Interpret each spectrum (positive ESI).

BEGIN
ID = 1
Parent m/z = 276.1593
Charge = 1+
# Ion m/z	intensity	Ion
276.160	1.00	C16H22NO3+ (precursor)
241.107	0.07
155.071	0.06	C8H11O3+
85.029	0.06	C4H5O2+
258.150	0.04	C16H20NO2+
97.065	0.04	C6H9O+
223.096	0.04
113.060	0.03	C6H9O2+
195.102	0.03	C11H15O3+
181.086	0.03	C10H13O3+
183.102	0.03	C10H15O3+
177.091	0.02	C11H13O2+
259.115	0.02
213.113	0.02
153.091	0.02	C9H13O2+
109.065	0.02	C7H9O+
139.075	0.02	C8H11O2+
123.081	0.02
END
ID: C16H22NO3+; most likely C16H21NO3 as [M+H]+. No structure assigned. Estimated probability 0.72. RT = 2.6 min.
Chance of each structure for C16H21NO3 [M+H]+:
- O=C1CC2=C(CCCN3CCC4=CCC(O)CC423)CO1 0.15
- Annotine, CC12CC34C5CCCN3CC=CC4(O)C1CC5OC2=O 0.12
- Annotinine, CC1CC23C4CCCN2CC2OC2C13C1CC4OC1=O 0.09
- CCCC12C3CCCN1C=CC(=O)C2C1CC3OC1=O 0.04
- none of these 0.60

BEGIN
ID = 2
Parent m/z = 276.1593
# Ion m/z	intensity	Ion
85.029	1.00	C4H5O2+
276.160	0.85	C16H22NO3+ (precursor)
115.022	0.20
217.053	0.12
END
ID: Ion formula probably C16H22NO3+. Estimated probability 0.81. RT = 2.2 min

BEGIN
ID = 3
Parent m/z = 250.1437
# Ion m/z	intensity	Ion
250.145	1.00	C14H20NO3+ (precursor)
232.133	0.06
169.086	0.06	C9H13O3+
109.065	0.05	C7H9O+
155.070	0.04	C8H11O3+
232.156	0.03
190.122	0.03	C12H16NO+
232.096	0.03
232.115	0.03
176.107	0.03	C11H14NO+
204.137	0.02
137.096	0.02
126.055	0.02	C6H8NO2+
120.081	0.02	C8H10N+
197.081	0.02
113.060	0.02	C6H9O2+
95.086	0.02	C7H11+
190.087	0.02	C11H12NO2+
END
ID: The ion is C14H20NO3+. Estimated probability 0.98. RT = 1.9 min

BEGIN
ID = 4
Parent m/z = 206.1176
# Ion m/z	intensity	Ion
206.117	1.00	C12H16NO2+ (precursor)
153.091	0.24	C9H13O2+
111.081	0.15	C7H11O+
188.106	0.09
171.102	0.09
113.060	0.07	C6H9O2+
107.086	0.07	C8H11+
93.070	0.07	C7H9+
135.081	0.06
160.112	0.06	C11H14N+
146.060	0.04	C9H8NO+
85.065	0.04	C5H9O+
178.122	0.03	C11H16NO+
145.088	0.03	C10H11N+•
97.065	0.03	C6H9O+
109.065	0.03	C7H9O+
115.076	0.02	C6H11O2+
125.096	0.02	C8H13O+
END
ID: Ion formula probably C12H16NO2+. Estimated probability 0.83. RT = 2.0 min

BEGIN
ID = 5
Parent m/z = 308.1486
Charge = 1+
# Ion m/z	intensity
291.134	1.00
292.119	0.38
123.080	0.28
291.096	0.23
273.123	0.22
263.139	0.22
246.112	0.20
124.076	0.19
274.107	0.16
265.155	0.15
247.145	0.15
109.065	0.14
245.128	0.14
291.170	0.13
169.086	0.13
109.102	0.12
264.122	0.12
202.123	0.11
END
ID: Small ions: 124.076 C7H10NO+, 109.102 C8H13+, 109.065 C7H9O+. Formula: undetermined. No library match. RT = 2.8 min

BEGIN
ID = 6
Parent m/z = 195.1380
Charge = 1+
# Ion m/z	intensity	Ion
123.081	1.00
89.060	0.52
133.086	0.14
135.081	0.11
177.103	0.11
195.138	0.10	C12H19O2+ (precursor)
149.096	0.10
93.070	0.08	C7H9+
107.086	0.08	C8H11+
98.061	0.07
121.065	0.07	C8H9O+
153.091	0.06	C9H13O2+
177.090	0.06
150.091	0.06
149.060	0.06
95.050	0.05	C6H7O+
79.055	0.05	C6H7+
131.086	0.05	C10H11+
END
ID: C12H19O2+; most likely C12H18O2 as [M+H]+. No structure assigned. Estimated probability 0.77. RT = 2.3 min

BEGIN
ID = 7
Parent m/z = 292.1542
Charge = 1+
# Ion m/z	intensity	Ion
292.156	1.00	C16H22NO4+ (precursor)
274.144	0.07	C16H20NO3+
274.110	0.03
274.185	0.03
239.093	0.02
111.044	0.02	C6H7O2+
96.081	0.02	C6H10N+
275.141	0.02
97.065	0.02	C6H9O+
113.060	0.02	C6H9O2+
99.045	0.02	C5H7O2+
115.076	0.02	C6H11O2+
275.105	0.02
260.117	0.02
139.076	0.02	C8H11O2+
257.065	0.02
123.081	0.02
246.150	0.02	C15H20NO2+
END
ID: C16H22NO4+; most likely C16H21NO4 as [M+H]+. No structure assigned. Estimated probability 0.78. RT = 2.2 min.
Chance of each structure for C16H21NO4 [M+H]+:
- COc1ccc(NC(=O)CC2(CC(=O)O)CCCC2)cc1 0.14
- 4-cyano-4-(3,4-dimethoxyphenyl)-5-methylhexanoic acid, COc1ccc(C(C#N)(CCC(=O)O)C(C)C)cc1OC 0.11
- none of these 0.75

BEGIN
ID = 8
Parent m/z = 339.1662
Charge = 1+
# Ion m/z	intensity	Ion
339.165	1.00	C15H23N4O5+ (precursor)
226.082	0.52	C9H12N3O4+
277.166	0.12	C14H21N4O2+
267.182	0.11	C13H23N4O2+
321.151	0.10
209.056	0.07	C9H9N2O4+
249.171	0.06	C13H21N4O+
321.107	0.06
153.066	0.05	C7H9N2O2+
137.071	0.05	C7H9N2O+
154.097	0.05	C7H12N3O+
293.162	0.03	C14H21N4O3+
322.133	0.03
236.066	0.03	C10H10N3O4+
295.178	0.03
197.056	0.02	C8H9N2O4+
303.133	0.02
250.157	0.02	C13H20N3O2+
END
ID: Ion formula probably C15H23N4O5+. Estimated probability 0.81. RT = 2.4 min

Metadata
Source given for the study: environmental samples
MS platform: Q Exactive
Extract: PPL solid-phase extraction
Material: seawater dissolved organic matter
Data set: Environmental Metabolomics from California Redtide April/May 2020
Keywords: DOM, Environmental Metabolomics, Red Tide, Bloom
